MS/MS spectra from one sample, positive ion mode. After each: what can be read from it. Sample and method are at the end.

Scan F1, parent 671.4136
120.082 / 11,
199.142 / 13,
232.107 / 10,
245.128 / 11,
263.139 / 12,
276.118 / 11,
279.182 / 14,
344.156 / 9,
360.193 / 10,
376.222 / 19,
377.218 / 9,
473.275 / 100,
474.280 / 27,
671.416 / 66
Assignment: Tentatively CC(C)CC(NC(=O)C(Cc1ccccc1)NC(=O)C1CCCN1C(=O)C1CCCN1C(=O)C(NC(=O)C(N)C(C)C)C(C)C)C(=O)O or a related isomer (C35H54N6O7, [M+H]+). A better scan would help confirm this. Confidence 0.52. Retention time: 215 s.
Structure candidates for C35H54N6O7 [M+H]+, most likely first: CC(C)CC(NC(=O)C(Cc1ccccc1)NC(=O)C1CCCN1C(=O)C1CCCN1C(=O)C(NC(=O)C(N)C(C)C)C(C)C)C(=O)O (0.52); CCC(C)C(NC(=O)C(Cc1ccccc1)NC(=O)C1CCCN1C(=O)C1CCCN1C(=O)C(NC(=O)C(N)C(C)C)C(C)C)C(=O)O (in silico) (0.04); something else (0.44)

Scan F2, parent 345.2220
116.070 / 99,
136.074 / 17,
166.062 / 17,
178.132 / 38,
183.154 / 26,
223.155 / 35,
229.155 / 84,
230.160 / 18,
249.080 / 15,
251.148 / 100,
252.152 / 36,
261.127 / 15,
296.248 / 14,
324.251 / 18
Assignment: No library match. No confident formula. Fragments with one fitting formula: 116.070 C5H10NO2+. Retention time: 192 s.

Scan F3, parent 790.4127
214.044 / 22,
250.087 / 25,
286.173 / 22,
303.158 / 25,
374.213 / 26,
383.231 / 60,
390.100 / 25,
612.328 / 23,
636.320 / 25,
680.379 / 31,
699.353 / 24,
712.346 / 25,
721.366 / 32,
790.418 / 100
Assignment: Tentatively CCC(C)C(NC(=O)C1CCCN1C(=O)CNC(=O)C1CCCN1C(=O)C(Cc1ccccc1)NC(=O)C1CCCN1C(=O)C(N)Cc1ccc(O)cc1)C(=O)O or a related isomer (C41H55N7O9, [M+H]+). A better scan would help confirm this. Confidence 0.64. Retention time: 208 s.
Structure candidates for C41H55N7O9 [M+H]+, most likely first: CCC(C)C(NC(=O)C1CCCN1C(=O)CNC(=O)C1CCCN1C(=O)C(Cc1ccccc1)NC(=O)C1CCCN1C(=O)C(N)Cc1ccc(O)cc1)C(=O)O (0.64); something else (0.36)

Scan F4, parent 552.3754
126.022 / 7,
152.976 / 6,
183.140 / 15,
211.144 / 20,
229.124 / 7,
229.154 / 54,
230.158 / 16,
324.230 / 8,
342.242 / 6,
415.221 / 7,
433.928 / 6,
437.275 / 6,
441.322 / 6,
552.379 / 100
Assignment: Likely formula C28H49N5O6 ([M+H]+, ion C28H50N5O6+). Likely class: Carboxylic acids and derivatives. A better scan would help confirm this. Confidence 0.88. Retention time: 212 s.
Structure candidates for C28H49N5O6 [M+H]+, most likely first: CCC(C)C(N)C(=O)N1CCCC1C(=O)NC(C(=O)N1CCCC1C(=O)NC(C(=O)O)C(C)CC)C(C)CC (in silico) (0.13); CC(C)CC(N)C(=O)N1CCCC1C(=O)NC(CC(C)C)C(=O)N1CCCC1C(=O)NC(CC(C)C)C(=O)O (0.04); something else (0.83)

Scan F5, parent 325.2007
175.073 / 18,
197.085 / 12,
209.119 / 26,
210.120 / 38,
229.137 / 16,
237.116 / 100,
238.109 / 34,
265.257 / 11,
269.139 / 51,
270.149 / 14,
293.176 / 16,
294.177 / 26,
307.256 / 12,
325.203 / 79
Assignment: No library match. No confident formula. Mass differences fit CH4O to 293.176, C4H8 to 269.139. Retention time: 340 s.

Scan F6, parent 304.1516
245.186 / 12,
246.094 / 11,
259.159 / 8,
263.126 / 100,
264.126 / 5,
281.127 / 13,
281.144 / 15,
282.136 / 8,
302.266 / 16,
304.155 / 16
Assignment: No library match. Tentative formulas, best first: C17H22NO4+ (35% of fragment height). Retention time: 300 s.

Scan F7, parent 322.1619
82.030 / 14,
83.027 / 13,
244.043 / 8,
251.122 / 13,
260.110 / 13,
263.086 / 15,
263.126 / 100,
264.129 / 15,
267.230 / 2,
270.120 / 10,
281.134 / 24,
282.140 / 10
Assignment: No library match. No confident formula. Mass differences fit C3H9N to 263.086. Fragments with one fitting formula: 82.030 C4H4NO+. Retention time: 297 s.

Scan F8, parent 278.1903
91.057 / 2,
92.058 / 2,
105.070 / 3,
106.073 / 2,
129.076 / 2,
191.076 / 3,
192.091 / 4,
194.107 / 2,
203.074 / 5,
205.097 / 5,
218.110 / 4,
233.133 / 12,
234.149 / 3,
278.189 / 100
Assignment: Fragments: 233.133 C18H17+, 105.070 C8H9+. The ion is C20H24N+. Retention time: 250 s.

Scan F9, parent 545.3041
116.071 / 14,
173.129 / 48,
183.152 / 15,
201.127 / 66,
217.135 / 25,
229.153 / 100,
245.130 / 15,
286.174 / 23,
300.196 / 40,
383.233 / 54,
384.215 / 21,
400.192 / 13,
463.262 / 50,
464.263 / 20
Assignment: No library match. Tentative formulas, best first: C30H45N2O5S+ (96% of fragment height). Fragments with one fitting formula: 116.071 C5H10NO2+. Retention time: 227 s.

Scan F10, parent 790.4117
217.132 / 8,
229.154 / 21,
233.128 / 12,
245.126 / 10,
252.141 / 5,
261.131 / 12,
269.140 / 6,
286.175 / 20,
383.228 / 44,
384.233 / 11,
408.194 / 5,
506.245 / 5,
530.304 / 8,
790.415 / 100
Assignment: Main product ions: 233.128 C13H17N2O2+, 229.154 C11H21N2O3+, 217.132 C13H17N2O+. [M+H]+ of C41H55N7O9; probably CCC(C)C(NC(=O)C1CCCN1C(=O)CNC(=O)C1CCCN1C(=O)C(Cc1ccccc1)NC(=O)C1CCCN1C(=O)C(N)Cc1ccc(O)cc1)C(=O)O or a near isomer. Confidence 0.71. Retention time: 207 s.
Structure candidates for C41H55N7O9 [M+H]+, most likely first: CCC(C)C(NC(=O)C1CCCN1C(=O)CNC(=O)C1CCCN1C(=O)C(Cc1ccccc1)NC(=O)C1CCCN1C(=O)C(N)Cc1ccc(O)cc1)C(=O)O (0.71); something else (0.29)

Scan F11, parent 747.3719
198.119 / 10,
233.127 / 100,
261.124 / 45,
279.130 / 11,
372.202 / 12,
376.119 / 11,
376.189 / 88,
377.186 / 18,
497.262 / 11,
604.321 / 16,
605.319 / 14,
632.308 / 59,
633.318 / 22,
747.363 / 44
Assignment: Likely formula C39H50N6O9 ([M+H]+, ion C39H51N6O9+). A better scan would help confirm this. Confidence 0.84. Retention time: 223 s.

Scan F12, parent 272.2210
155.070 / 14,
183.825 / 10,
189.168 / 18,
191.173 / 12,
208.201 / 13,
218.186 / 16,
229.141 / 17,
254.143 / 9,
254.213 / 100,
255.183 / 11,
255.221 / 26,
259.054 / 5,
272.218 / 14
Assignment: Tentative composition C15H30NO3+. Confidence 0.83. Retention time: 285 s.
Structure candidates, most likely first: 3-[(1S)-1-amino-2-oxoethyl]-6,10-dimethylundecanoic acid, CC(C)CCCC(C)CCC(CC(=O)O)C(N)C=O as [M+H]+ (0.09); Trichocarane a, CC(C)C1(O)C(O)CC2(C)CC3OC3(C)CCC21 as [M+NH4]+ (0.04); something else (0.87)

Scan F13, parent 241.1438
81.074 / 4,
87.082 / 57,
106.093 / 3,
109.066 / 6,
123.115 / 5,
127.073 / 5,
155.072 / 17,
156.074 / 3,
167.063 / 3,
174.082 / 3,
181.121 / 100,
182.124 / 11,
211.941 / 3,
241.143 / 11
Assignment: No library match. Tentative formulas, best first: C13H21O4+ (47% of fragment height). The first would be C13H20O4 as [M+H]+. Assuming C13H21O4+: fragment formulas: 181.121 C11H17O2+, 127.073 C7H11O2+, 123.115 C9H15+, 87.082 C5H11O+. Mass differences fit C2H4O2 to 181.121. Retention time: 299 s.

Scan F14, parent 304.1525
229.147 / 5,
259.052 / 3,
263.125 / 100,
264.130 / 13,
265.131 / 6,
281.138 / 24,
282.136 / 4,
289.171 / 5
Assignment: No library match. Tentative formulas, best first: C17H22NO4+ (50% of fragment height). Retention time: 297 s.

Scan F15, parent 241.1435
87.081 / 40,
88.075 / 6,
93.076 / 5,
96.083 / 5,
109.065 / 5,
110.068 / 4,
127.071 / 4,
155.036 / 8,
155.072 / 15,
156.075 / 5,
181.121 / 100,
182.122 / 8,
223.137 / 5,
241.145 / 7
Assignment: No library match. Tentative formulas, best first: C13H21O4+ (39% of fragment height). Mass differences fit C2H4O2 to 181.121. Fragments with one fitting formula: 88.075 C4H10NO+. Retention time: 296 s.

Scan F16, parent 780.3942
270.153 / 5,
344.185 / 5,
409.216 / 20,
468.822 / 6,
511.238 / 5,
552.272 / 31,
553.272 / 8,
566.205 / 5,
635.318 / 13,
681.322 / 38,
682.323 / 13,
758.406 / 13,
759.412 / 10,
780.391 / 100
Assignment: Tentative composition C37H55N7NaO10+. This ion alone may not settle the call. Confidence 0.60. Retention time: 191 s.

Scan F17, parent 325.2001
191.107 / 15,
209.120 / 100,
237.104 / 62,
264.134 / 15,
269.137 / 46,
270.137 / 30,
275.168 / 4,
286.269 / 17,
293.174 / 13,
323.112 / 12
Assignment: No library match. Tentative formulas, best first: C19H25N4O+ (63% of fragment height). Mass differences fit CH4O to 293.174, C4H8 to 269.137. Retention time: 337 s.

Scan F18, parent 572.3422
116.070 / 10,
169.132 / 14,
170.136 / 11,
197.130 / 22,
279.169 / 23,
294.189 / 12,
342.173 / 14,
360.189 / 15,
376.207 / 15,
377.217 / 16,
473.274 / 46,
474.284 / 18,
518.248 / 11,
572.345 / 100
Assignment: Tentatively CC(C)CC(NC(=O)C(Cc1ccccc1)NC(=O)C1CCCN1C(=O)C1CCCN1C(=O)C(N)C(C)C)C(=O)O or a related isomer (C30H45N5O6, [M+H]+). A better scan would help confirm this. Confidence 0.51. Retention time: 203 s.
Structure candidates for C30H45N5O6 [M+H]+, most likely first: CC(C)CC(NC(=O)C(Cc1ccccc1)NC(=O)C1CCCN1C(=O)C1CCCN1C(=O)C(N)C(C)C)C(=O)O (0.27); CCC(C)C(NC(=O)C(Cc1ccccc1)NC(=O)C1CCCN1C(=O)C1CCCN1C(=O)C(N)C(C)C)C(=O)O (in silico) (0.03); something else (0.70)

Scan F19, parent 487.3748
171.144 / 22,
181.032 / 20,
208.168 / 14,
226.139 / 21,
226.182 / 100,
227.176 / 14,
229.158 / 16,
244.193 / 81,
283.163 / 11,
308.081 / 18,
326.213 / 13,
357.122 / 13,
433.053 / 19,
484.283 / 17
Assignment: The ion is C26H51N2O6+. This ion alone may not settle the call. Retention time: 246 s.

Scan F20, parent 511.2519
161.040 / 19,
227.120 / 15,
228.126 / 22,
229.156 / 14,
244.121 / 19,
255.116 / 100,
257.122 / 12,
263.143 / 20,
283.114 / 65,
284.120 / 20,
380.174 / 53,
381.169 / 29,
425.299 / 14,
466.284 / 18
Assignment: Likely formula C27H34N4O6 ([M+H]+, ion C27H35N4O6+). A better scan would help confirm this. Confidence 0.90. Retention time: 233 s.

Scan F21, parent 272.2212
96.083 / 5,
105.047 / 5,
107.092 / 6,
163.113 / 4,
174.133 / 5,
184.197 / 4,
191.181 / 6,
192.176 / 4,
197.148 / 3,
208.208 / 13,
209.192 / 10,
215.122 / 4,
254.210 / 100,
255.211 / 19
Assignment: Tentative composition C15H30NO3+. A better scan would help confirm this. Confidence 0.79. Retention time: 282 s.

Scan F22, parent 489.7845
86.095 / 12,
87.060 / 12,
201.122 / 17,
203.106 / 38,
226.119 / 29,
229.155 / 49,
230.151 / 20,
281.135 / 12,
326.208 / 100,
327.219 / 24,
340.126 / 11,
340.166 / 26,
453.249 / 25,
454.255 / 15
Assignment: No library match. No confident formula. Fragments with one fitting formula: 86.095 C5H12N+. Retention time: 196 s.

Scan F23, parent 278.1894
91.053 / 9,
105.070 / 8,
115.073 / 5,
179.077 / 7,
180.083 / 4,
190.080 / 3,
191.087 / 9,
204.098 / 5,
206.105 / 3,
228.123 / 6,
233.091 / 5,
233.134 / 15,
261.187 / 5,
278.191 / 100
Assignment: Fragment formulas: 191.087 C15H11+, 105.070 C8H9+, 91.053 C7H7+. The ion is C20H24N+. Retention time: 251 s.

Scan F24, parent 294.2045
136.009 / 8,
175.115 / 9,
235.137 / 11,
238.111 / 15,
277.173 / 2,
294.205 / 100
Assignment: Tentative composition C15H29NNaO3+. This ion alone may not settle the call. Retention time: 282 s.

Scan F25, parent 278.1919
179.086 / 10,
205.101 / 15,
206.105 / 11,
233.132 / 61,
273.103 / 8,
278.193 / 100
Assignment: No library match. Tentative formulas, best first: C20H24N+ (71% of fragment height). Mass differences fit C2H7N to 233.132. Retention time: 253 s.

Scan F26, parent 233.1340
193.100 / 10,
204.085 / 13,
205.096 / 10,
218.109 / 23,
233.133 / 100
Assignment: The ion is C18H17+. A better scan would help confirm this. Confidence 0.92. Retention time: 247 s.

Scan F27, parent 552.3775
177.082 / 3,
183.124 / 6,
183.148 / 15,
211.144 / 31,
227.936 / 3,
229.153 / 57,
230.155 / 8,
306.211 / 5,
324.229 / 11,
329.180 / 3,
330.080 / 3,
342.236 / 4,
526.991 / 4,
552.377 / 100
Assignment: Assigned ions: 324.229 C17H30N3O3+, 229.153 C11H21N2O3+, 211.144 C11H19N2O2+, 183.148 C10H19N2O+. Likely formula C28H49N5O6 ([M+H]+, ion C28H50N5O6+). Confidence 0.77. Retention time: 210 s.
Structure candidates for C28H49N5O6 [M+H]+, most likely first: CC(C)CC(N)C(=O)N1CCCC1C(=O)NC(CC(C)C)C(=O)N1CCCC1C(=O)NC(CC(C)C)C(=O)O (0.15); CCC(C)C(N)C(=O)N1CCCC1C(=O)NC(C(=O)N1CCCC1C(=O)NC(C(=O)O)C(C)CC)C(C)CC (in silico) (0.03); something else (0.82)

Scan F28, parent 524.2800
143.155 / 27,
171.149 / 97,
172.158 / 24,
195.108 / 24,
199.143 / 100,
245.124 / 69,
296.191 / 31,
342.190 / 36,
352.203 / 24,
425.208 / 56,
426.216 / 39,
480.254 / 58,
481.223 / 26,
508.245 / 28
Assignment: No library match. No confident formula. Fragments with one fitting formula: 143.155 C8H19N2+. Retention time: 199 s.

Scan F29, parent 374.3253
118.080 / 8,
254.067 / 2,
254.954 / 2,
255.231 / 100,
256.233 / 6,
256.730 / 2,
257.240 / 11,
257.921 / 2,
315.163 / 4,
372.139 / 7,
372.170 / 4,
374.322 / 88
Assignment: Tentative composition C21H44NO4+. A better scan would help confirm this. Confidence 0.71. Retention time: 338 s.

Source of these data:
Organism or sample type: Staphylococcus aureus
Instrument: maXis
Study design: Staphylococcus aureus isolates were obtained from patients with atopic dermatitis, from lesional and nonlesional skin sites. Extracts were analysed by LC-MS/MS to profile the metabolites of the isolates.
Sample: material: bacterial isolate extract; extract: ethyl acetate/methanol 50/50, SPE Oasis HLB; clinical group: atopic dermatitis
Project: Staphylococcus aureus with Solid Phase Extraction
Keywords: metabolomics, LC-MS
